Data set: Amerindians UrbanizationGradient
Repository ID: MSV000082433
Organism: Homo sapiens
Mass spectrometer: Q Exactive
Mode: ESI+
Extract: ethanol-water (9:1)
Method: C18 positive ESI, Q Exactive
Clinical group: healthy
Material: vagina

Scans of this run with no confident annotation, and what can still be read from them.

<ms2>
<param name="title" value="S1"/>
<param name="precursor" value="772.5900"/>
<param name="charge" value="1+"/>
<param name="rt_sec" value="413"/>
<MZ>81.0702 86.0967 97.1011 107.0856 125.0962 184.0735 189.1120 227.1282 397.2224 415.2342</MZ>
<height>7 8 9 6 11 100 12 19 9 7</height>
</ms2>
Small ions: 107.0856 C8H11+, 97.1011 C7H13+, 86.0967 C5H12N+, 81.0702 C6H9+. Formula: undetermined. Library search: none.

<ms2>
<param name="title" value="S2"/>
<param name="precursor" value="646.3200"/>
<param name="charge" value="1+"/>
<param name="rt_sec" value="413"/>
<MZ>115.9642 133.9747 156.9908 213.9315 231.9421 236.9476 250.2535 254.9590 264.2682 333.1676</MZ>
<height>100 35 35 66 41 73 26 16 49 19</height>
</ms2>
Formula: undetermined. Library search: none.

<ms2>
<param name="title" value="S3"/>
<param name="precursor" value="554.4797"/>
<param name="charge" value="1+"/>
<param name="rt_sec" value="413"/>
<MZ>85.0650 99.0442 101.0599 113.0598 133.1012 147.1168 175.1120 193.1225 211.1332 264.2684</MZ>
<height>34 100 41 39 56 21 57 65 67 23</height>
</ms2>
Likely formula C33H63NO5 ([M+H]+, ion C33H64NO5+). A better scan would help confirm this.
Peaks: m/z 85.0650 C5H9O+; m/z 99.0442 C5H7O2+; m/z 101.0599 C5H9O2+; m/z 113.0598 C6H9O2+; m/z 147.1168 C11H15+; m/z 175.1120 C12H15O+; m/z 193.1225 C12H17O2+; m/z 211.1332 C12H19O3+; m/z 264.2684 C18H34N+
Structure candidates for C33H63NO5 [M+H]+, most likely first: Topostin B-553, CCCCCCCCCCCCCC(CC(=O)NCC(=O)O)OC(=O)CCCCCCCCCCCC(C)C: 0.11; CC(C)CCCCCCCCCCCC(=O)OC(CCCCCCCCCCC(C)C)CC(=O)NCC(=O)O: 0.09; not listed: 0.80

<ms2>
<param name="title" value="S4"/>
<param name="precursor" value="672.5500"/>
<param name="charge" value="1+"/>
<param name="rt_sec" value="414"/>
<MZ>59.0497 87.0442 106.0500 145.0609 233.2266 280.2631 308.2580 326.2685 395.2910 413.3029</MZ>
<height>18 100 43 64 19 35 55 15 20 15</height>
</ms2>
Tentatively CC(C)CCCCCCCCCCCC(=O)OC(CCCCCCCCCCCC(C)C)CC(=O)NCC(=O)NC(CO)C(=O)O or a related isomer (C37H70N2O7, [M+NH4]+). Class: Carboxylic acids and derivatives.
Peaks: m/z 59.0497 C3H7O+; m/z 87.0442 C4H7O2+; m/z 106.0500 C3H8NO3+; m/z 145.0609 C5H9N2O3+; m/z 233.2266 C17H29+; m/z 280.2631 C18H34NO+; m/z 308.2580 C19H34NO2+; m/z 326.2685 C19H36NO3+; m/z 413.3029 C22H41N2O5+
Structure candidates for C37H70N2O7 [M+NH4]+, most likely first: CC(C)CCCCCCCCCCCC(=O)OC(CCCCCCCCCCCC(C)C)CC(=O)NCC(=O)NC(CO)C(=O)O: 0.20; not listed: 0.80

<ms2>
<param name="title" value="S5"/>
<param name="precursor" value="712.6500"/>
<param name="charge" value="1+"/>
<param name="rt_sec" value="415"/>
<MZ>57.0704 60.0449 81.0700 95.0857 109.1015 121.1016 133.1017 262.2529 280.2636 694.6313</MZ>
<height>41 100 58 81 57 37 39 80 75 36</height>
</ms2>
Small ions: 109.1015 C8H13+, 95.0857 C7H11+, 81.0700 C6H9+, 60.0449 C2H6NO+, 57.0704 C4H9+. Formula: undetermined. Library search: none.

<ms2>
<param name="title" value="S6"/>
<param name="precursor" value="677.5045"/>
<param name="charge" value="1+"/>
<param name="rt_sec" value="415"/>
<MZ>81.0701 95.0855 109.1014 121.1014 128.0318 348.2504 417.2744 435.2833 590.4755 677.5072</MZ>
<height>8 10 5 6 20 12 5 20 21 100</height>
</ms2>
Tentatively CC(C)CCCCCCCCCCCC(=O)OC(CCCCCCCCCCCC(C)C)CC(=O)NCC(=O)NC(CO)C(=O)O or a related isomer (C37H70N2O7, [M+Na]+).
Peaks: m/z 81.0701 C6H9+; m/z 95.0855 C7H11+; m/z 109.1014 C8H13+; m/z 128.0318 C3H7NNaO3+; m/z 348.2504 C19H35NNaO3+; m/z 417.2744 C22H38N2NaO4+; m/z 435.2833 C22H40N2NaO5+; m/z 677.5072 precursor
Structure candidates for C37H70N2O7 [M+Na]+, most likely first: CC(C)CCCCCCCCCCCC(=O)OC(CCCCCCCCCCCC(C)C)CC(=O)NCC(=O)NC(CO)C(=O)O: 0.34; NAGlySer 15:0/17:0, CCCCCCCCCCCCCCC(=O)OC(CCCCCCCC)CCCCCCCC(=O)NCC(=O)NC(CO)C(=O)O: 0.08; CCCC(C)CCCCCCCCCC(CC(=O)NCC(=O)NC(CO)C(=O)O)OC(=O)CCCCCCCCCCCC(C)C: 0.04; not listed: 0.54

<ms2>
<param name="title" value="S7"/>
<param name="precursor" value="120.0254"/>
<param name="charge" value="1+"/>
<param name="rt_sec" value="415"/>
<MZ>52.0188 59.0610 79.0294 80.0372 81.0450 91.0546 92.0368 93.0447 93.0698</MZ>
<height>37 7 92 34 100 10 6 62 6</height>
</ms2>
Formula: undetermined. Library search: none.

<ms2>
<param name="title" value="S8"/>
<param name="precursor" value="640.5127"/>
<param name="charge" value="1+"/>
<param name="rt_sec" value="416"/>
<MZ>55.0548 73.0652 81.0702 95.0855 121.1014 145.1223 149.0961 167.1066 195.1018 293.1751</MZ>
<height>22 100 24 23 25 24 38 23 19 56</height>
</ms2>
Likely formula C37H66O7 ([M+NH4]+, ion C37H70NO7+). This ion alone may not settle the call.
Peaks: m/z 55.0548 C4H7+; m/z 73.0652 C4H9O+; m/z 81.0702 C6H9+; m/z 95.0855 C7H11+; m/z 145.1223 C8H17O2+; m/z 149.0961 C10H13O+; m/z 167.1066 C10H15O2+; m/z 195.1018 C11H15O3+; m/z 293.1751 C17H25O4+

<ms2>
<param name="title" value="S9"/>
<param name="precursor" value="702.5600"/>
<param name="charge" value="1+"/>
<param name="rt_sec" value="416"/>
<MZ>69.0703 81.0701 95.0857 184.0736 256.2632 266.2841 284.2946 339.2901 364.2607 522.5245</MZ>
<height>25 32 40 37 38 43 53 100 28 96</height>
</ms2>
Small ions: 95.0857 C7H11+, 81.0701 C6H9+, 69.0703 C5H9+. Formula: undetermined. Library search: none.

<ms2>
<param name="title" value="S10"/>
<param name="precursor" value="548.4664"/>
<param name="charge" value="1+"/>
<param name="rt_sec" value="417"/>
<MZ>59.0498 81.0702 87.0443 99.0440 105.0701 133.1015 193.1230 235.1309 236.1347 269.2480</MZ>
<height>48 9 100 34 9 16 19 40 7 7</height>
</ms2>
Small ions: 105.0701 C8H9+, 87.0443 C4H7O2+, 81.0702 C6H9+, 59.0498 C3H7O+. Formula: undetermined. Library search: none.

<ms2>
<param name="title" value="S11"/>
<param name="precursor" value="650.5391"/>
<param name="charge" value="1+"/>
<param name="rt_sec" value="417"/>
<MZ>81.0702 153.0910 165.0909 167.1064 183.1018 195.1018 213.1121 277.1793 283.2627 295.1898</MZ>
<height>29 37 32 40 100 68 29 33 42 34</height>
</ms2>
Small ions: 81.0702 C6H9+. Candidate ion formulas, none certain: C39H72NO6+ (score 0.21, explains 100%). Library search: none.

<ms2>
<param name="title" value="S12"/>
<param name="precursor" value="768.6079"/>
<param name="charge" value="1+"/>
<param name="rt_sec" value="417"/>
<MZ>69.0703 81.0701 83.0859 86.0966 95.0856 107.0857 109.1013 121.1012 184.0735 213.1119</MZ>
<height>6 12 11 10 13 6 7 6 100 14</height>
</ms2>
Small ions: 109.1013 C8H13+, 107.0857 C8H11+, 95.0856 C7H11+, 86.0966 C5H12N+, 83.0859 C6H11+, 81.0701 C6H9+, 69.0703 C5H9+. Formula: undetermined. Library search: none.

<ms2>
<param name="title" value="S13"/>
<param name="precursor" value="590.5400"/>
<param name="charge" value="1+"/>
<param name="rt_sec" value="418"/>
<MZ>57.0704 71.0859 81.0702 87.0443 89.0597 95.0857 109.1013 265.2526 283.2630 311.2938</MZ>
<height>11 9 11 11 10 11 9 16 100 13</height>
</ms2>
Small ions: 109.1013 C8H13+, 95.0857 C7H11+, 89.0597 C4H9O2+, 87.0443 C4H7O2+, 81.0702 C6H9+, 71.0859 C5H11+, 57.0704 C4H9+. Formula: undetermined. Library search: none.

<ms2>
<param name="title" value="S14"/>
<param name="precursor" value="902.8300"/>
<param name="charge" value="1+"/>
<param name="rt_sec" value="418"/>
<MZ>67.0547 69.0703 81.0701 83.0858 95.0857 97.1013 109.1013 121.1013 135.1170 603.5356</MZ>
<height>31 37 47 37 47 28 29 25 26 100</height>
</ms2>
Small ions: 135.1170 C10H15+, 109.1013 C8H13+, 97.1013 C7H13+, 95.0857 C7H11+, 83.0858 C6H11+, 81.0701 C6H9+, 69.0703 C5H9+, 67.0547 C5H7+. Formula: undetermined. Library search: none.

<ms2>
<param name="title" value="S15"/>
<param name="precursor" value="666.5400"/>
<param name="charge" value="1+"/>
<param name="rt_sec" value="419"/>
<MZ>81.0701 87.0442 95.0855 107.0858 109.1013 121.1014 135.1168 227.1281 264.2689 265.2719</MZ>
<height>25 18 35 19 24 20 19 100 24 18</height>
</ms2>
Small ions: 135.1168 C10H15+, 109.1013 C8H13+, 107.0858 C8H11+, 95.0855 C7H11+, 87.0442 C4H7O2+, 81.0701 C6H9+. Formula: undetermined. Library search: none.
